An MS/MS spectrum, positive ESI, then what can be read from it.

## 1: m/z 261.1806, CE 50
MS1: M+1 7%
50.1785;644 | 85.4648;643 | 86.1207;710 | 88.6698;623 | 95.8229;715 | 118.0860;3015 [C5H12NO2+ (C7H13NO2 lost)] | 144.1020;10000 [C7H14NO2+ (C5H11NO2 lost)] | 147.6837;665
ID: The ion is C12H25N2O4+. Likely class: Carboxylic acids and derivatives. RT = 361 s

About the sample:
Species: Homo sapiens (uninfected)
Acquired on: Thermo Orbitrap Exploris 240
Time: 12 h
Dose: 41 µM
Health: uninfected
Material: red blood cells
Sample: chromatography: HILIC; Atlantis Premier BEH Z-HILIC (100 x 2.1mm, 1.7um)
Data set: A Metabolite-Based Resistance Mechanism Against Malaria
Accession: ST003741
